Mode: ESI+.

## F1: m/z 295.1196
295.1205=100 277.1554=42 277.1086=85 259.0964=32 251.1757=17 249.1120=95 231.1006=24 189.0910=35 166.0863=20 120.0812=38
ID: Small ions: 120.0812 C8H10N+. Possible markers: 120.0812 (phenylalanine immonium). RT 2.7 min.

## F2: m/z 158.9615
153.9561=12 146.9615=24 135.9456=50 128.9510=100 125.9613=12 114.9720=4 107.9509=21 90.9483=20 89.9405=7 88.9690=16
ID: Reads as inorganic or metal-containing ion. Estimated probability 0.80. RT 2.2 min.

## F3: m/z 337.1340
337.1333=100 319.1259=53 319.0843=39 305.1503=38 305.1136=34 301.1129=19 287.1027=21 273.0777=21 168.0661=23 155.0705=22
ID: Probably not a sample metabolite as such: calcium adduct ion, CaC11H27N3O4S+. Estimated probability 0.56. RT 2.9 min.

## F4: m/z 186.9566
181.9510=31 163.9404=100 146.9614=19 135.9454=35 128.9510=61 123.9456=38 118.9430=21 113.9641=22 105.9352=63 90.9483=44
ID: Reads as inorganic or metal-containing ion. Estimated probability 0.80. RT 2.1 min.

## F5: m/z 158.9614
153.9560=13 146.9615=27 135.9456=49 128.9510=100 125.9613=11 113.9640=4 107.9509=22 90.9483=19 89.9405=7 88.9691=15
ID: Reads as inorganic or metal-containing ion. Estimated probability 0.80. RT 2.3 min.

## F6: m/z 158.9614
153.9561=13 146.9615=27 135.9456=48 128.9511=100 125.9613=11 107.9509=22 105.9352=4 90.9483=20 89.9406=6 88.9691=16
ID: Reads as inorganic or metal-containing ion. Estimated probability 0.80. RT 2.4 min.

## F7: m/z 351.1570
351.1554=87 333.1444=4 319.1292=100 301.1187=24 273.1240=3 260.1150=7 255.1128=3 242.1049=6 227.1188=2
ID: C17H23N2O6+; most likely C17H22N2O6 as [M+H]+. No structure assigned. Estimated probability 0.87. RT 2.4 min.
Fragment ions: 351.1554: precursor | 333.1444: C17H21N2O5+ (H2O lost) | 319.1292: C16H19N2O5+ (CH4O lost) | 301.1187: C16H17N2O4+ (CH6O2 lost) | 260.1150: C11H18NO6+ (C6H5N lost)

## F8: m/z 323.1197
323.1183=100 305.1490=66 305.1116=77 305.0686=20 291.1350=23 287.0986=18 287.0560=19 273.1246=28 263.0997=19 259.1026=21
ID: Mass differences fit 2 H2O to 287.0986, C2H4O2 to 263.0997. RT 2.7 min.

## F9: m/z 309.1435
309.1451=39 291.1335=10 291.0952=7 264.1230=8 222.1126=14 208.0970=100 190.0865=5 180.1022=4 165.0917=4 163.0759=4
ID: Best ion formula, uncertain: C15H21N2O5+. This scan alone may not settle the call. Estimated probability 0.66. RT 2.6 min.
Fragment ions: 309.1451: precursor | 264.1230: C14H18NO4+ (CH3NO lost) | 222.1126: C12H16NO3+ (C3H5NO2 lost) | 208.0970: C11H14NO3+ | 190.0865: C11H12NO2+ | 165.0917: C10H13O2+ | 163.0759: C10H11O2+

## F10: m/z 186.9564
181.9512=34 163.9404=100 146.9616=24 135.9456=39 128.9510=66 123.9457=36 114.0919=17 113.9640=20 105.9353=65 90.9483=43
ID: Reads as inorganic or metal-containing ion. Estimated probability 0.80. RT 2.2 min.

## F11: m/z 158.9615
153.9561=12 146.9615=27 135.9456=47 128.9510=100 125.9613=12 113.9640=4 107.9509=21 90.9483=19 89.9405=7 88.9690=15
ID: Reads as inorganic or metal-containing ion. Estimated probability 0.80. RT 2.1 min.

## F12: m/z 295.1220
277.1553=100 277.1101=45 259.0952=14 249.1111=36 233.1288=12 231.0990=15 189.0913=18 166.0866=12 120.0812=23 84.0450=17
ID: Small ions: 120.0812 C8H10N+, 84.0450 C4H6NO+. Possible markers: 120.0812 (phenylalanine immonium), 84.0450 (glutamate or glutamine fragment). RT 2.7 min.

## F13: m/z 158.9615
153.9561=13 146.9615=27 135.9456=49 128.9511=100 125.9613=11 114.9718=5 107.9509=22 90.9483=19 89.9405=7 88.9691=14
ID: Reads as inorganic or metal-containing ion. Estimated probability 0.80. RT 2.5 min.

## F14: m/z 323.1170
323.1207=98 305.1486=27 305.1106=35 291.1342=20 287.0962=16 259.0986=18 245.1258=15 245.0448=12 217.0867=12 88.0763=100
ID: Mass differences fit 2 H2O to 287.0962. Small ions: 88.0763 C4H10NO+. RT 2.8 min.

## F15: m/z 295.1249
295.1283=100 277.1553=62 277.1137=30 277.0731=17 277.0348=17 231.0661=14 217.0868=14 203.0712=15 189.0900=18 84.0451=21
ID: Small ions: 84.0451 C4H6NO+. Possible markers: 84.0451 (glutamate or glutamine fragment). RT 2.7 min.

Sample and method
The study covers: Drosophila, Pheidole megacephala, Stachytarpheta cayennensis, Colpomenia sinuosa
Instrument: Q Exactive
Latitude and longitude as deposited: 21.62 N, 158.01 W
Method: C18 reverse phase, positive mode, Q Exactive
Material: seawater dissolved organic matter
Extract: methanol (100%)
Project: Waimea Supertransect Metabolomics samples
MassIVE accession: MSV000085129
